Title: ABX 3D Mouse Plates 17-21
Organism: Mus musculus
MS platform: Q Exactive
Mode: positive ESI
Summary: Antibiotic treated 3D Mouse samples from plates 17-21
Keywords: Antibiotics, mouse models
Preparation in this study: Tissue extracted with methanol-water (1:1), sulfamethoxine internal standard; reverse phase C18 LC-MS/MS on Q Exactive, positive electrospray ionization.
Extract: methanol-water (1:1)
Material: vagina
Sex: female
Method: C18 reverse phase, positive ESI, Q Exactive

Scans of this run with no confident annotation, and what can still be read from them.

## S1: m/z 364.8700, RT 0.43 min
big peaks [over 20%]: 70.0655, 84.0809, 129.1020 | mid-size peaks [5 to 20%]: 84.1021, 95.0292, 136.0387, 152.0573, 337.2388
By mass alone: 129.1020 C6H13N2O+, 84.0809 C5H10N+, 70.0655 C4H8N+. Commonly read as 84.0809 (lysine or pipecolate immonium), 70.0655 (proline immonium), though other structures fit. No confident formula. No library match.

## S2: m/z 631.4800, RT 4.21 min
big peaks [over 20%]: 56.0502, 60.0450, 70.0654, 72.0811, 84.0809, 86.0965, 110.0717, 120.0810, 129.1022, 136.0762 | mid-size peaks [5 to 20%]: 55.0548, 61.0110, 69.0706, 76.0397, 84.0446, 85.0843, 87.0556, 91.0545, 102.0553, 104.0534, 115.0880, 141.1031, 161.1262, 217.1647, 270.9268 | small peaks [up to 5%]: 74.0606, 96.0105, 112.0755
By mass alone: 86.0965 C5H12N+, 84.0809 C5H10N+, 72.0811 C4H10N+. Commonly read as 86.0965 (leucine or isoleucine immonium), 84.0809 (lysine or pipecolate immonium), though other structures fit. Formula candidates: C34H68N2O6P+ (score 0.39, explains 75%). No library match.

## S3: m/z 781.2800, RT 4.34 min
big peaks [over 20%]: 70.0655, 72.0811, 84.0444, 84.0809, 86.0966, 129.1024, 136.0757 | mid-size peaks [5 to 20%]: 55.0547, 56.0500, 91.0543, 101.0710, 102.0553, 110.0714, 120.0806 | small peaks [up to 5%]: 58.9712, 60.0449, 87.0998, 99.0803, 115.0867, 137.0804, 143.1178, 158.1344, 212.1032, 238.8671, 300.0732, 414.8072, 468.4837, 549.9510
By mass alone: 86.0966 C5H12N+, 72.0811 C4H10N+, 70.0655 C4H8N+. Commonly read as 86.0966 (leucine or isoleucine immonium), 70.0655 (proline immonium), though other structures fit. No confident formula. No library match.

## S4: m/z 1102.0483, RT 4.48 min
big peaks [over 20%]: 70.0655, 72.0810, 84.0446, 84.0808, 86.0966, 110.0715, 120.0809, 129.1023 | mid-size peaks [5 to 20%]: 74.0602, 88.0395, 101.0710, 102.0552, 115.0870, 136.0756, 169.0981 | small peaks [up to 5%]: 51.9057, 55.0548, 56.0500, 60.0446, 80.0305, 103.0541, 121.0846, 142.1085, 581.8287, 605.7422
By mass alone: 120.0809 C8H10N+, 86.0966 C5H12N+, 70.0655 C4H8N+. Commonly read as 120.0809 (phenylalanine immonium), 86.0966 (leucine or isoleucine immonium), 70.0655 (proline immonium), though other structures fit. No confident formula. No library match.

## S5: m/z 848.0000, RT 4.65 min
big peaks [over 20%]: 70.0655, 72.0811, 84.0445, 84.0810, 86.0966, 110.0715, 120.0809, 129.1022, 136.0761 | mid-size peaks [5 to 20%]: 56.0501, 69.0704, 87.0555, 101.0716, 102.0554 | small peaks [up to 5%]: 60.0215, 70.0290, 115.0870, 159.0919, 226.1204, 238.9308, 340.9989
By mass alone: 120.0809 C8H10N+, 86.0966 C5H12N+, 70.0655 C4H8N+. Commonly read as 120.0809 (phenylalanine immonium), 86.0966 (leucine or isoleucine immonium), 70.0655 (proline immonium), though other structures fit. No confident formula. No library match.

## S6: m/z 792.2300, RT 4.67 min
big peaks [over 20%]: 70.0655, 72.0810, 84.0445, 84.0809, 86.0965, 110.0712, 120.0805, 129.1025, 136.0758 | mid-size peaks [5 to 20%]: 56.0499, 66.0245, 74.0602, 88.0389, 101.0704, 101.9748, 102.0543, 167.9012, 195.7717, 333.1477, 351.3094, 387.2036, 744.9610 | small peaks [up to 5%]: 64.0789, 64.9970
By mass alone: 86.0965 C5H12N+, 72.0810 C4H10N+, 70.0655 C4H8N+. Commonly read as 86.0965 (leucine or isoleucine immonium), 70.0655 (proline immonium), though other structures fit. No confident formula. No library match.
